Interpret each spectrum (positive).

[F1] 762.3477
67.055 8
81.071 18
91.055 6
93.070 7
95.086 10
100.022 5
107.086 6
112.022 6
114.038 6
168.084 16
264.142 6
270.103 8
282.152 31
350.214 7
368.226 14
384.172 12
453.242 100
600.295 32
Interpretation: Mass differences fit C6H10O5 to 600.295. Fragments with one fitting formula: 107.086 C8H11+, 95.086 C7H11+, 93.070 C7H9+, 91.055 C7H7+, 81.071 C6H9+. CE 27.5.

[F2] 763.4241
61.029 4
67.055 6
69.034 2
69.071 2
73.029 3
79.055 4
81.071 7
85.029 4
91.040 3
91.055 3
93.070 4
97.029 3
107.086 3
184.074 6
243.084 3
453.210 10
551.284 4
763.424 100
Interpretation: Fragments with one fitting formula: 107.086 C8H11+, 97.029 C5H5O2+, 93.070 C7H9+, 91.055 C7H7+, 91.040 C3H7O3+, 85.029 C4H5O2+, 81.071 C6H9+, 79.055 C6H7+, 73.029 C3H5O2+, 69.071 C5H9+. CE 27.5.

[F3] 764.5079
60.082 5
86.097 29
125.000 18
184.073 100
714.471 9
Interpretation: C39H75NO11P+; most likely C39H74NO11P as [M+H]+. No structure assigned. Confidence 0.78. CE 27.5.
Possible structures for C39H74NO11P [M+H]+ (probability): CCCCCCCOC(=O)CCCCCCC(=O)CCC(COP(=O)([O-])OCC[N+](C)(C)C)OC(=O)CCCCCCC(=O)OCCCCCCC 0.48 | other 0.52
Peak assignments: 714.471 C38H69NO9P+ | 184.073 C5H15NO4P+ | 125.000 C2H6O4P+ | 86.097 C5H12N+ | 60.082 C3H10N+

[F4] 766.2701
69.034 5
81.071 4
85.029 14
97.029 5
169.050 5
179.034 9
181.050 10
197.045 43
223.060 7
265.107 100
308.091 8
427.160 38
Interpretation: Fragments with one fitting formula: 97.029 C5H5O2+, 85.029 C4H5O2+. CE 27.5.

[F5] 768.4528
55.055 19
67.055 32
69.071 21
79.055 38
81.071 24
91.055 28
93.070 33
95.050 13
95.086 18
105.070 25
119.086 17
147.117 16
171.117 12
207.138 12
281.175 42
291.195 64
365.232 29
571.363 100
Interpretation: C40H66NO13+; most likely C40H62O13 as [M+NH4]+. No structure assigned. Confidence 0.77. CE 27.5.
Peak assignments: 571.363 C34H51O7+ | 365.232 C21H33O5+ | 291.195 C18H27O3+ | 281.175 C16H25O4+ | 207.138 C13H19O2+ | 171.117 C13H15+ | 147.117 C11H15+ | 119.086 C9H11+ | 105.070 C8H9+ | 95.086 C7H11+ | 95.050 C6H7O+ | 93.070 C7H9+ | 91.055 C7H7+ | 81.071 C6H9+ | 79.055 C6H7+ | 69.071 C5H9+ | 67.055 C5H7+ | 55.055 C4H7+

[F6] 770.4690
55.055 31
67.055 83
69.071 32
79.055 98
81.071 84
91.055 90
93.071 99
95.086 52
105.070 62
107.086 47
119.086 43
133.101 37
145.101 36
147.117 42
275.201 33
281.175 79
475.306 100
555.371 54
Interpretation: Fragments with one fitting formula: 147.117 C11H15+, 145.101 C11H13+, 133.101 C10H13+, 119.086 C9H11+, 107.086 C8H11+, 105.070 C8H9+, 95.086 C7H11+, 93.071 C7H9+, 91.055 C7H7+, 81.071 C6H9+, 79.055 C6H7+. CE 27.5.

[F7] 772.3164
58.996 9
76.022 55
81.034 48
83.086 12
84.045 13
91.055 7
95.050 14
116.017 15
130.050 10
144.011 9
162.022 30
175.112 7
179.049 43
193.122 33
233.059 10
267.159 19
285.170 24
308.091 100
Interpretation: Fragments with one fitting formula: 130.050 C5H8NO3+, 95.050 C6H7O+, 91.055 C7H7+, 84.045 C4H6NO+, 83.086 C6H11+, 81.034 C5H5O+. CE 27.5.

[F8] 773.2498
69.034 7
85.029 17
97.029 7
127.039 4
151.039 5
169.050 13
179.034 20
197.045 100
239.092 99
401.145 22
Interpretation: Ion formula probably C34H45O20+. Confidence 0.78. CE 27.5.
Peak assignments: 401.145 C18H25O10+ | 239.092 C12H15O5+ | 197.045 C9H9O5+ | 179.034 C9H7O4+ | 169.050 C8H9O4+ | 151.039 C8H7O3+ | 127.039 C6H7O3+ | 97.029 C5H5O2+ | 85.029 C4H5O2+ | 69.034 C4H5O+

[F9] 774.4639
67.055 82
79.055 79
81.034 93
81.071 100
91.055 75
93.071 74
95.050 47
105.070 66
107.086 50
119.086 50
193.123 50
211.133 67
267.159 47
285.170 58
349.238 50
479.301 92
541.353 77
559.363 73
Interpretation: C39H68NO14+; most likely C39H64O14 as [M+NH4]+. No structure assigned. Confidence 0.81. CE 27.5.
Peak assignments: 479.301 C27H43O7+ | 349.238 C21H33O4+ | 285.170 C15H25O5+ | 267.159 C15H23O4+ | 211.133 C12H19O3+ | 193.123 C12H17O2+ | 119.086 C9H11+ | 107.086 C8H11+ | 105.070 C8H9+ | 95.050 C6H7O+ | 93.071 C7H9+ | 91.055 C7H7+ | 81.071 C6H9+ | 81.034 C5H5O+ | 79.055 C6H7+ | 67.055 C5H7+

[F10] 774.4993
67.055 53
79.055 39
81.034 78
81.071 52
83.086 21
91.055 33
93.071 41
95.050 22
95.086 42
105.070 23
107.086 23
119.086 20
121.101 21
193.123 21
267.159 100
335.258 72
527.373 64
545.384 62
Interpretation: Fragments with one fitting formula: 121.101 C9H13+, 119.086 C9H11+, 107.086 C8H11+, 105.070 C8H9+, 95.086 C7H11+, 95.050 C6H7O+, 93.071 C7H9+, 91.055 C7H7+, 83.086 C6H11+, 81.071 C6H9+, 81.034 C5H5O+, 79.055 C6H7+. CE 27.5.

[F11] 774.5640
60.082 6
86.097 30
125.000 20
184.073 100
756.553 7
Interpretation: C42H81NO9P+; most likely C42H80NO9P as [M+H]+. No structure assigned. Likely class: Glycerophospholipids. Confidence 0.87. CE 27.5.
Peak assignments: 756.553 C42H79NO8P+ | 184.073 C5H15NO4P+ | 125.000 C2H6O4P+ | 86.097 C5H12N+ | 60.082 C3H10N+

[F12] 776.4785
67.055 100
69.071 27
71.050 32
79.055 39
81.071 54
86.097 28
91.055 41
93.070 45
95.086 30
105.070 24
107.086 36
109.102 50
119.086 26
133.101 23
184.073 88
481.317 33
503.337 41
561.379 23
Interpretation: Fragments with one fitting formula: 133.101 C10H13+, 119.086 C9H11+, 109.102 C8H13+, 107.086 C8H11+, 105.070 C8H9+, 95.086 C7H11+, 93.070 C7H9+, 91.055 C7H7+, 86.097 C5H12N+, 81.071 C6H9+, 79.055 C6H7+, 71.050 C4H7O+, 69.071 C5H9+. CE 27.5.

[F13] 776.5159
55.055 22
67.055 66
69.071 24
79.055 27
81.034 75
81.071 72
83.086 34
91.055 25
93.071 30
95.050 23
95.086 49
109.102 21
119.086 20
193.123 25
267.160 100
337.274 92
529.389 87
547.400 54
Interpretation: Fragments with one fitting formula: 119.086 C9H11+, 109.102 C8H13+, 95.086 C7H11+, 95.050 C6H7O+, 93.071 C7H9+, 91.055 C7H7+, 83.086 C6H11+, 81.071 C6H9+, 81.034 C5H5O+, 79.055 C6H7+. CE 27.5.

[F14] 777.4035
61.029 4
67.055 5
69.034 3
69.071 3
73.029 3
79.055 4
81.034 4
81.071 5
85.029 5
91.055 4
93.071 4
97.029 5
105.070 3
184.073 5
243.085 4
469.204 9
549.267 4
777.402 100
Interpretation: Fragments with one fitting formula: 105.070 C8H9+, 97.029 C5H5O2+, 93.071 C7H9+, 91.055 C7H7+, 85.029 C4H5O2+, 81.071 C6H9+, 81.034 C5H5O+, 79.055 C6H7+, 73.029 C3H5O2+. CE 27.5.

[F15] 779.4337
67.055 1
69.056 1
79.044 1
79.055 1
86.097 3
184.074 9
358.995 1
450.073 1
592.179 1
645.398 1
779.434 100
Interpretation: Fragments with one fitting formula: 86.097 C5H12N+, 79.055 C6H7+. CE 27.5.

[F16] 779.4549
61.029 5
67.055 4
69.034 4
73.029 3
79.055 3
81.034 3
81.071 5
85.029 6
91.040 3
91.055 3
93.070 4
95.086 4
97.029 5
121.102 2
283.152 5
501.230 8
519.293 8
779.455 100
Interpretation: Fragments with one fitting formula: 121.102 C9H13+, 97.029 C5H5O2+, 95.086 C7H11+, 93.070 C7H9+, 91.055 C7H7+, 91.040 C3H7O3+, 85.029 C4H5O2+, 81.071 C6H9+, 81.034 C5H5O+, 79.055 C6H7+, 69.034 C4H5O+. CE 27.5.

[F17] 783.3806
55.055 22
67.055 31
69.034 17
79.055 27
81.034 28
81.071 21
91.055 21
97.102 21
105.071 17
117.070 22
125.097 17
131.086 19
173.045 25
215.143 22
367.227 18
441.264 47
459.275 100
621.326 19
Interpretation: Ion formula probably C39H59O16+. Confidence 0.59. CE 27.5.
Peak assignments: 621.326 C33H49O11+ | 459.275 C27H39O6+ | 441.264 C27H37O5+ | 367.227 C24H31O3+ | 215.143 C15H19O+ | 173.045 C7H9O5+ | 131.086 C10H11+ | 125.097 C8H13O+ | 117.070 C9H9+ | 105.071 C8H9+ | 97.102 C7H13+ | 91.055 C7H7+ | 81.071 C6H9+ | 81.034 C5H5O+ | 79.055 C6H7+ | 69.034 C4H5O+ | 67.055 C5H7+ | 55.055 C4H7+

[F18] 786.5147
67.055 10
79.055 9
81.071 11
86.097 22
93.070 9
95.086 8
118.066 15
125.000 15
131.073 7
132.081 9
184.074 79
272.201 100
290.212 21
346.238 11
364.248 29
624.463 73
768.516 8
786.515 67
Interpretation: Mass differences fit C6H10O5 to 624.463. Fragments with one fitting formula: 132.081 C9H10N+, 118.066 C8H8N+, 95.086 C7H11+, 93.070 C7H9+, 86.097 C5H12N+, 81.071 C6H9+, 79.055 C6H7+. CE 27.5.

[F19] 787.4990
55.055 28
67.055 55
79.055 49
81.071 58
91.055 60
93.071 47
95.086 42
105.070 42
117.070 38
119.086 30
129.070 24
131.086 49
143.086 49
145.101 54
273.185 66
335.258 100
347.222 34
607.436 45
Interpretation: Mass differences fit C6H12O6 to 607.436. Fragments with one fitting formula: 145.101 C11H13+, 143.086 C11H11+, 131.086 C10H11+, 129.070 C10H9+, 119.086 C9H11+, 117.070 C9H9+, 105.070 C8H9+, 95.086 C7H11+, 93.071 C7H9+, 91.055 C7H7+, 81.071 C6H9+, 79.055 C6H7+. CE 27.5.

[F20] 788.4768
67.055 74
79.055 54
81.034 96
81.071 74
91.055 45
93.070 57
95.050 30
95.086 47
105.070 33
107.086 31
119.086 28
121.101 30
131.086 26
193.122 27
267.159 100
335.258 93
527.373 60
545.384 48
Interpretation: Fragments with one fitting formula: 131.086 C10H11+, 121.101 C9H13+, 119.086 C9H11+, 107.086 C8H11+, 105.070 C8H9+, 95.086 C7H11+, 95.050 C6H7O+, 93.070 C7H9+, 91.055 C7H7+, 81.071 C6H9+, 81.034 C5H5O+, 79.055 C6H7+. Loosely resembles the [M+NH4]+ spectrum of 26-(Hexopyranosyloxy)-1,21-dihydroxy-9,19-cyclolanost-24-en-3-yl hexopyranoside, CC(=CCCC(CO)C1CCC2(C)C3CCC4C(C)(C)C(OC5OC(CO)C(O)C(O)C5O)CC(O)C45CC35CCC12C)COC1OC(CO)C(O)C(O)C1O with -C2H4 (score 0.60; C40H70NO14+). CE 27.5.

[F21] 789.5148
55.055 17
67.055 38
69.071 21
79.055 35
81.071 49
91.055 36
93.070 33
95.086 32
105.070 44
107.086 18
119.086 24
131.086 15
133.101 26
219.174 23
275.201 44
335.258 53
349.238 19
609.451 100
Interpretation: Mass differences fit C6H12O6 to 609.451. Fragments with one fitting formula: 133.101 C10H13+, 131.086 C10H11+, 119.086 C9H11+, 107.086 C8H11+, 105.070 C8H9+, 95.086 C7H11+, 93.070 C7H9+, 91.055 C7H7+, 81.071 C6H9+, 79.055 C6H7+. CE 27.5.

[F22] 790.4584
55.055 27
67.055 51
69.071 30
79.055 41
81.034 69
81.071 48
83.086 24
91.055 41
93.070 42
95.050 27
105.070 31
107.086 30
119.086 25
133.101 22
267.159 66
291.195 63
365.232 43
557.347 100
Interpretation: Fragments with one fitting formula: 133.101 C10H13+, 119.086 C9H11+, 107.086 C8H11+, 105.070 C8H9+, 95.050 C6H7O+, 93.070 C7H9+, 91.055 C7H7+, 83.086 C6H11+, 81.071 C6H9+, 81.034 C5H5O+, 79.055 C6H7+, 69.071 C5H9+. CE 27.5.

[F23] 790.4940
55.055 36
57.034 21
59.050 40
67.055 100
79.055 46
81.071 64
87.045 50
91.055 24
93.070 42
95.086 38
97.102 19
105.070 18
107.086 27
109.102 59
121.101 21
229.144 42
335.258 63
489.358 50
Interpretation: Fragments with one fitting formula: 121.101 C9H13+, 109.102 C8H13+, 107.086 C8H11+, 105.070 C8H9+, 97.102 C7H13+, 95.086 C7H11+, 93.070 C7H9+, 91.055 C7H7+, 87.045 C4H7O2+, 81.071 C6H9+, 79.055 C6H7+. CE 27.5.

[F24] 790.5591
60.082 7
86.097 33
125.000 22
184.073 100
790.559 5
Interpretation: Tentatively the lipid PC 34:2;O2 (C42H80NO10P, [M+H]+). Confidence 0.64. CE 27.5.
Peak assignments: 790.559 C42H81NO10P+ precursor | 184.073 C5H15NO4P+ | 125.000 C2H6O4P+ | 86.097 C5H12N+ | 60.082 C3H10N+

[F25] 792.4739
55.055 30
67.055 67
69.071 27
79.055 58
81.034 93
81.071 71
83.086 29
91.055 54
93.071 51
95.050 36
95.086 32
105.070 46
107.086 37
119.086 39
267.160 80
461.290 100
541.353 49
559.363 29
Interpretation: C39H70NO15+; most likely C39H66O15 as [M+NH4]+. No structure assigned. Confidence 0.93. CE 27.5.
Peak assignments: 267.160 C15H23O4+ | 119.086 C9H11+ | 107.086 C8H11+ | 105.070 C8H9+ | 95.086 C7H11+ | 95.050 C6H7O+ | 93.071 C7H9+ | 91.055 C7H7+ | 83.086 C6H11+ | 81.071 C6H9+ | 81.034 C5H5O+ | 79.055 C6H7+ | 69.071 C5H9+ | 67.055 C5H7+ | 55.055 C4H7+

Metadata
Organism listed for the study: Pleuropterus multiflorus
Acquired on: Q Exactive
Project: Reference metabolome of Pleuropterus multiflorus, several tissues, redundant spectra removed
